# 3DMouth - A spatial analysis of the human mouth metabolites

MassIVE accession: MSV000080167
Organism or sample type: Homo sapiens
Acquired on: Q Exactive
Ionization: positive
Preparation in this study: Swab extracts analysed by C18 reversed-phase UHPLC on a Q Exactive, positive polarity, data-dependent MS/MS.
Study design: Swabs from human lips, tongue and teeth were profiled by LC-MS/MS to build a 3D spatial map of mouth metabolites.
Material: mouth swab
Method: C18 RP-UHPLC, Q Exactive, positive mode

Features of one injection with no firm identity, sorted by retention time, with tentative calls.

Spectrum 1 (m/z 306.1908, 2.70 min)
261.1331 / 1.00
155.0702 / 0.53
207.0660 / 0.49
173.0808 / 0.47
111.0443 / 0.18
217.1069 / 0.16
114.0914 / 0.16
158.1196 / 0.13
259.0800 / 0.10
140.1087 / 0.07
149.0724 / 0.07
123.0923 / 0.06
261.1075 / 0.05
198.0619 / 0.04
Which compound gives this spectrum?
Mass differences fit C2H7N to 261.1331. By mass alone: 158.1196 C8H16NO2+.

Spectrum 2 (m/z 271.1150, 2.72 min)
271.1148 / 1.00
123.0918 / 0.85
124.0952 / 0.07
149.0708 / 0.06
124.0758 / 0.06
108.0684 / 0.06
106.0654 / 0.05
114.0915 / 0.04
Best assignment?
The ion is C11H20NaO6+. This ion alone may not settle the call.

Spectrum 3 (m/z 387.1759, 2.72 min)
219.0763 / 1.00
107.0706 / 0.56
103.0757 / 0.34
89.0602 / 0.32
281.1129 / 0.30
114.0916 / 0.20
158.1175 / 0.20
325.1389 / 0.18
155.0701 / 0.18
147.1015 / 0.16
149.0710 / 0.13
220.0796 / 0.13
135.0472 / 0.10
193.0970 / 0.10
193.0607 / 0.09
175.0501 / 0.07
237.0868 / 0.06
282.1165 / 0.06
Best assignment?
Tentatively Cc1ccc(NC(=O)OCCOCCO)cc1NC(=O)OCCOCCO or a related isomer (C17H26N2O8, [M+H]+).
Possible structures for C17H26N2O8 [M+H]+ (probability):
  Cc1ccc(NC(=O)OCCOCCO)cc1NC(=O)OCCOCCO: 0.41
  Cc1c(NC(=O)OCCOCCO)cccc1NC(=O)OCCOCCO: 0.13
  none of these: 0.46
Assigned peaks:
  89.0602: C4H9O2+
  103.0757: C5H11O2+
  107.0706: C4H11O3+
  114.0916: C6H12NO+
  147.1015: C7H15O3+
  149.0710: C8H9N2O+
  158.1175: C8H16NO2+
  175.0501: C9H7N2O2+
  193.0607: C9H9N2O3+
  193.0970: C10H13N2O2+
  237.0868: C11H13N2O4+
  281.1129: C13H17N2O5+
  325.1389: C15H21N2O6+ (loss of C2H6O2)

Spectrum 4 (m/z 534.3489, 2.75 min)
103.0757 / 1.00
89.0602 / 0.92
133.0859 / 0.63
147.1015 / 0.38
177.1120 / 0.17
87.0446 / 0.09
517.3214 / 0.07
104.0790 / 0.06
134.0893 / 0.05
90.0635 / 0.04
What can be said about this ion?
Likely COCCOCCOCCOCCOCCOCCOCCOCCOCCOCCOCCO (C23H48O12, [M+NH4]+). Likely class: Organooxygen compounds.
Possible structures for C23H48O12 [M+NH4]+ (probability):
  COCCOCCOCCOCCOCCOCCOCCOCCOCCOCCOCCO: 0.77
  none of these: 0.23
Assigned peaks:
  87.0446: C4H7O2+
  89.0602: C4H9O2+
  103.0757: C5H11O2+
  133.0859: C6H13O3+
  147.1015: C7H15O3+
  177.1120: C8H17O4+
  517.3214: C23H49O12+ (loss of NH3)

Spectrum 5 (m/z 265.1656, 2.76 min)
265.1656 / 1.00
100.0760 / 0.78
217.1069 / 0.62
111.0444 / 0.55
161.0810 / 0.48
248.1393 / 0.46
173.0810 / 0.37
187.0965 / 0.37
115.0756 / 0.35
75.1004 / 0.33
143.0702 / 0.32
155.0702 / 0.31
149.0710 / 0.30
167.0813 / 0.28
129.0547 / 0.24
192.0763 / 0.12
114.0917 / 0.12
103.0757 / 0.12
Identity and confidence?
Best ion formula, uncertain: C13H21N4O2+.
Assigned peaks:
  100.0760: C5H10NO+
  103.0757: C5H11O2+
  111.0444: C6H7O2+
  114.0917: C6H12NO+
  115.0756: C6H11O2+
  149.0710: C8H9N2O+
  161.0810: C8H9N4+
  167.0813: C8H11N2O2+ (loss of C5H10N2)
  187.0965: C10H11N4+ (loss of C3H10O2)
  192.0763: C9H10N3O2+ (loss of C4H11N)
  217.1069: C11H13N4O+ (loss of C2H8O)
  248.1393: C13H18N3O2+ (loss of NH3)
  265.1656: precursor

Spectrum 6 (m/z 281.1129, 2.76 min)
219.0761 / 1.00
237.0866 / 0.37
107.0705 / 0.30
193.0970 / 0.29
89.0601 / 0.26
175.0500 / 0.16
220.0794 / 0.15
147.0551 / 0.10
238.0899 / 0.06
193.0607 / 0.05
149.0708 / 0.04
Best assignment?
Ranked ion formulas (unconfirmed): C13H17N2O5+ (80% of fragment height). Top candidate: [M+H]+ of C13H16N2O5. Under C13H17N2O5+: fragments: 237.0866 C11H13N2O4+, 219.0761 C11H11N2O3+, 193.0970 C10H13N2O2+, 193.0607 C9H9N2O3+, 175.0500 C9H7N2O2+, 149.0708 C8H9N2O+, 147.0551 C8H7N2O+, 107.0705 C4H11O3+, 89.0601 C4H9O2+.

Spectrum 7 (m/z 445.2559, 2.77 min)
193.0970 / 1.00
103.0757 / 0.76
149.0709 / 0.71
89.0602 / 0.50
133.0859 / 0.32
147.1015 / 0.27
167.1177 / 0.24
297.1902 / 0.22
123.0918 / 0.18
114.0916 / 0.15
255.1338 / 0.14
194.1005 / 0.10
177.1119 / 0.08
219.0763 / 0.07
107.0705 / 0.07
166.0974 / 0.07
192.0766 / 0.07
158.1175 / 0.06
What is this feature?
Ranked ion formulas (unconfirmed): C21H37N2O8+ (98% of fragment height). By mass alone: 89.0602 C4H9O2+. Possible markers: 89.0602 (polyethylene glycol unit).

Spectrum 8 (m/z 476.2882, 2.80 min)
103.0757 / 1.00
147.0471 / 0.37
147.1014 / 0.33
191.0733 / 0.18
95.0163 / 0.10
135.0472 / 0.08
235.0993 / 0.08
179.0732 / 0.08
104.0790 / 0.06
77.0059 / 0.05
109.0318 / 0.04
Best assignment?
Best ion formula, uncertain: C20H46NO9S+.
Assigned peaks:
  77.0059: C2H5OS+
  95.0163: C2H7O2S+
  103.0757: C5H11O2+
  109.0318: C3H9O2S+
  135.0472: C5H11O2S+
  147.0471: C6H11O2S+
  147.1014: C7H15O3+
  179.0732: C7H15O3S+
  191.0733: C8H15O3S+

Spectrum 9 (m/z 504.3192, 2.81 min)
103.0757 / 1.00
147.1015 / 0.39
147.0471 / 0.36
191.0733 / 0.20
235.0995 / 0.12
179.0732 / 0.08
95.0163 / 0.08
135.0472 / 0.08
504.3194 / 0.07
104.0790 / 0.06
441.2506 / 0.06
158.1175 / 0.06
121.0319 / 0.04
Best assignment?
Ranked ion formulas (unconfirmed): C26H50NO4S2+ (93% of fragment height).

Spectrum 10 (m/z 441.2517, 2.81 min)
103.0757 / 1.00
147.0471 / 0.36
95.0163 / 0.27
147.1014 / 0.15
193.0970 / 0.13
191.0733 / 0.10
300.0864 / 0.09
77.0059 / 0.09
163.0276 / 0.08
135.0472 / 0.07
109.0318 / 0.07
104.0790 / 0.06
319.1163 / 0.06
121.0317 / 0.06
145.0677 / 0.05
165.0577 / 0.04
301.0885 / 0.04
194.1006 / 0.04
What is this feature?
Best ion formula, uncertain: C20H41O8S+.
Possible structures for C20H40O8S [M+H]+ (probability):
  COCCOCCOCCSCCOCCOCCOCCC(=O)OC(C)(C)C: 0.37
  none of these: 0.63
Assigned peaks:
  77.0059: C2H5OS+
  95.0163: C2H7O2S+
  103.0757: C5H11O2+
  109.0318: C3H9O2S+
  121.0317: C4H9O2S+
  135.0472: C5H11O2S+
  145.0677: C7H13OS+
  147.0471: C6H11O2S+
  147.1014: C7H15O3+
  165.0577: C6H13O3S+
  191.0733: C8H15O3S+

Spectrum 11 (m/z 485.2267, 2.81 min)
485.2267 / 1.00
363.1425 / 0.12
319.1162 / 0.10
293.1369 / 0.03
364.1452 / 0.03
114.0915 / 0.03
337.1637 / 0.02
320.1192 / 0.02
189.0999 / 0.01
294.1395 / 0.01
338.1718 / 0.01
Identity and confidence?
C25H30N6NaO3+; most likely C25H30N6O3 as [M+Na]+. No structure assigned.
Assigned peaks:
  114.0915: C6H12NO+
  338.1718: C19H25NNaO3+
  485.2267: precursor

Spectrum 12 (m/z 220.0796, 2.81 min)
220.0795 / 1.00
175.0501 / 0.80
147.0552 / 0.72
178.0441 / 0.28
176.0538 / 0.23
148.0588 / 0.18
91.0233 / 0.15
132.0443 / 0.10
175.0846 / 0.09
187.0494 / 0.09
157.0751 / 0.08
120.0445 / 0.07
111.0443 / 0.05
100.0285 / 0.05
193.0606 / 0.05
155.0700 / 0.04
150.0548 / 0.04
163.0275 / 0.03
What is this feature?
The ion is C11H11N2O3+. What was isolated is the M+1 isotope of that ion.

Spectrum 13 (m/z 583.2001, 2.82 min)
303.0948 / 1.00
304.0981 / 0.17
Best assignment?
Ranked ion formulas (unconfirmed): C22H35N2O16+ (100% of fragment height).

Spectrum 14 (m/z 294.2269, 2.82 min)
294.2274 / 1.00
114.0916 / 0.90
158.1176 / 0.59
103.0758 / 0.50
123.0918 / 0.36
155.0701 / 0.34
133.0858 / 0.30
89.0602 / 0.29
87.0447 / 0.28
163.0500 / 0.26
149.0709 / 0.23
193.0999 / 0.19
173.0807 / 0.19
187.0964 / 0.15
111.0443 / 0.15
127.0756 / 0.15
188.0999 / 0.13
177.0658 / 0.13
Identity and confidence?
Best ion formula, uncertain: C14H32NO5+. A better scan would help confirm this.
Assigned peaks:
  87.0447: C4H7O2+
  89.0602: C4H9O2+
  103.0758: C5H11O2+
  111.0443: C6H7O2+
  127.0756: C7H11O2+
  133.0858: C6H13O3+
  158.1176: C8H16NO2+
  294.2274: precursor

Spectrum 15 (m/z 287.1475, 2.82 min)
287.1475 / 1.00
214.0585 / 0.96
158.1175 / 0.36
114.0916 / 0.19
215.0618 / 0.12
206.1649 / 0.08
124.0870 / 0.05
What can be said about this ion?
Best ion formula, uncertain: C13H20N4NaO2+. This ion alone may not settle the call.
Assigned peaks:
  114.0916: C6H12NO+
  124.0870: C6H10N3+
  158.1175: C8H16NO2+
  206.1649: C12H20N3+ (loss of CNNaO2)
  214.0585: C9H9N3NaO2+ (loss of C4H11N)
  287.1475: precursor

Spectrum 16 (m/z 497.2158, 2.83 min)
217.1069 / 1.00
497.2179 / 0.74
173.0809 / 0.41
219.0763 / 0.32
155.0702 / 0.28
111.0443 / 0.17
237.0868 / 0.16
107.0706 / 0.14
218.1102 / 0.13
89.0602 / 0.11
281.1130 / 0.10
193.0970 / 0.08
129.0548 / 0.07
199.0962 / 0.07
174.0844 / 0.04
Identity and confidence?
Reads as magnesium adduct ion (MgC17H37N4O9S+). A better scan would help confirm this.

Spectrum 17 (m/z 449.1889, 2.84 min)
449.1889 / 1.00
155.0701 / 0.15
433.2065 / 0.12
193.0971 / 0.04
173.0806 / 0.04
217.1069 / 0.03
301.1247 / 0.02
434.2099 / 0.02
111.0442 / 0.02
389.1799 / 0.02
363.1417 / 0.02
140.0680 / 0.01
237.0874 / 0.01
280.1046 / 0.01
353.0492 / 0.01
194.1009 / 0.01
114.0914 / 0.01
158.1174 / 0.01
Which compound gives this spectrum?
C20H30N2NaO8+; most likely C20H30N2O8 as [M+Na]+. No structure assigned. This ion alone may not settle the call.
Assigned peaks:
  111.0442: C6H7O2+
  114.0914: C6H12NO+
  140.0680: C5H11NNaO2+
  158.1174: C8H16NO2+
  280.1046: C10H18NO8+
  301.1247: C12H22NaO7+
  449.1889: precursor

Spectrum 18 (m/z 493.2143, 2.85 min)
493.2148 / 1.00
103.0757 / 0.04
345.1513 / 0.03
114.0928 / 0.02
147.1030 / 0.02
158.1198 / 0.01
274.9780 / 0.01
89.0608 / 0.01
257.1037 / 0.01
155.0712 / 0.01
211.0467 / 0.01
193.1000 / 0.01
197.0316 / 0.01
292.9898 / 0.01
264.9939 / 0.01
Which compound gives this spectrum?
C22H34N2NaO9+; most likely C22H34N2O9 as [M+Na]+. No structure assigned. This ion alone may not settle the call.
Assigned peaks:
  89.0608: C4H9O2+
  103.0757: C5H11O2+
  114.0928: C6H12NO+
  147.1030: C7H15O3+
  158.1198: C8H16NO2+
  264.9939: C9H6NaO8+
  292.9898: C10H6NaO9+
  493.2148: precursor

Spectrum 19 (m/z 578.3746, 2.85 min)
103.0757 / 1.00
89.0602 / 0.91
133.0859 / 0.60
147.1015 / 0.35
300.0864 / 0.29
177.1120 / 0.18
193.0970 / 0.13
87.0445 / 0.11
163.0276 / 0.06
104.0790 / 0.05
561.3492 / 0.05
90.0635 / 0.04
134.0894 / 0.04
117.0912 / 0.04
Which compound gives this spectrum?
Likely COCCOCCOCCOCCOCCOCCOCCOCCOCCOCCOCCOCCO (C25H52O13, [M+NH4]+). Likely class: Organooxygen compounds.
Possible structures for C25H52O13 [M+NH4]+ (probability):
  COCCOCCOCCOCCOCCOCCOCCOCCOCCOCCOCCOCCO: 0.70
  none of these: 0.30
Assigned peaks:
  87.0445: C4H7O2+
  89.0602: C4H9O2+
  103.0757: C5H11O2+
  117.0912: C6H13O2+
  133.0859: C6H13O3+
  147.1015: C7H15O3+
  177.1120: C8H17O4+
  561.3492: C25H53O13+ (loss of NH3)

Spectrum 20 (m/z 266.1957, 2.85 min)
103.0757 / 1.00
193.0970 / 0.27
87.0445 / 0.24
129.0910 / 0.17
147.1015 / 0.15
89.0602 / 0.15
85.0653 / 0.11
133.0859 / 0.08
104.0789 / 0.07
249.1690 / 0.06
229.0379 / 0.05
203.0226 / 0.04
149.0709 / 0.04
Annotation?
Best ion formula, uncertain: C12H28NO5+.
Possible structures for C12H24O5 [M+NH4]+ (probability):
  3-[2-[2-[2-(2-methoxyethoxy)ethoxy]ethoxy]ethoxy]prop-1-ene, C=CCOCCOCCOCCOCCOC: 0.28
  none of these: 0.72
Assigned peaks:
  85.0653: C5H9O+
  87.0445: C4H7O2+
  89.0602: C4H9O2+
  103.0757: C5H11O2+
  129.0910: C7H13O2+
  133.0859: C6H13O3+
  147.1015: C7H15O3+
  249.1690: C12H25O5+ (loss of NH3)

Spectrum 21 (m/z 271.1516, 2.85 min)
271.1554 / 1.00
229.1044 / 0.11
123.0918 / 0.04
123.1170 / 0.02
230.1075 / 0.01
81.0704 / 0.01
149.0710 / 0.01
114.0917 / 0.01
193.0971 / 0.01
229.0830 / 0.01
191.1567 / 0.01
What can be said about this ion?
C12H24NaO5+; most likely C12H24O5 as [M+Na]+. No structure assigned. This ion alone may not settle the call.
Assigned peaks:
  81.0704: C6H9+
  123.1170: C9H15+
  229.1044: C9H18NaO5+ (loss of C3H6)
  271.1554: precursor

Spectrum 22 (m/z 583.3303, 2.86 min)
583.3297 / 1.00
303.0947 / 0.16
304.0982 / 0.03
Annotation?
[M+Na]+ of C25H52O13; best candidate, uncertain: COCCOCCOCCOCCOCCOCCOCCOCCOCCOCCOCCOCCO. This ion alone may not settle the call.
Assigned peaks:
  303.0947: C9H19O11+
  583.3297: precursor

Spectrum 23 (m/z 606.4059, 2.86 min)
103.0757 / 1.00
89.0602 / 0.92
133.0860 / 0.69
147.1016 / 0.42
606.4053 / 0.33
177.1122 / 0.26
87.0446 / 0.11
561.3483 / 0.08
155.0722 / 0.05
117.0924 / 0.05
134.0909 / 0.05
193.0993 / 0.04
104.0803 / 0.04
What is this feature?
C27H60NO13+; most likely C27H56O13 as [M+NH4]+. No structure assigned.
Possible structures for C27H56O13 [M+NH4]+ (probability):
  CCOCCOCCOCCOCCOCCOCCOCCOCCOCCOCCOCCOCCOC: 0.40
  CCCOCCOCCOCCOCCOCCOCCOCCOCCOCCOCCOCCOCCO: 0.06
  none of these: 0.54
Assigned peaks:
  87.0446: C4H7O2+
  89.0602: C4H9O2+
  103.0757: C5H11O2+
  117.0924: C6H13O2+
  133.0860: C6H13O3+
  147.1016: C7H15O3+
  177.1122: C8H17O4+
  561.3483: C25H53O13+ (loss of C2H7N)
  606.4053: precursor

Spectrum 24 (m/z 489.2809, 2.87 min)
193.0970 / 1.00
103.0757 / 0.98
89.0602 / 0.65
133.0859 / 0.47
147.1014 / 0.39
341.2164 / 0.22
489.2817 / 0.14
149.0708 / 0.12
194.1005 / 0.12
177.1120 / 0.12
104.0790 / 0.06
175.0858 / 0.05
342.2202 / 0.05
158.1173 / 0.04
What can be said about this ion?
C23H41N2O9+; most likely C23H40N2O9 as [M+H]+. No structure assigned.
Assigned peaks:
  89.0602: C4H9O2+
  103.0757: C5H11O2+
  133.0859: C6H13O3+
  147.1014: C7H15O3+
  149.0708: C8H9N2O+
  158.1173: C8H16NO2+
  175.0858: C10H11N2O+
  177.1120: C8H17O4+
  193.0970: C10H13N2O2+
  341.2164: C15H33O8+
  489.2817: precursor

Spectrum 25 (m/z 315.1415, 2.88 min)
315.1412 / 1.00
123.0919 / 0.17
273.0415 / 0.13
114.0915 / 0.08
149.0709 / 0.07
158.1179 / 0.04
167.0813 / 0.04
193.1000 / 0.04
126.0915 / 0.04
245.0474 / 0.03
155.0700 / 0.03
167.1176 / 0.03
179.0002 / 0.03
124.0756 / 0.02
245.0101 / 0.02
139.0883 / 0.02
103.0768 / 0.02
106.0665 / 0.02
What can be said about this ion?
No annotation.
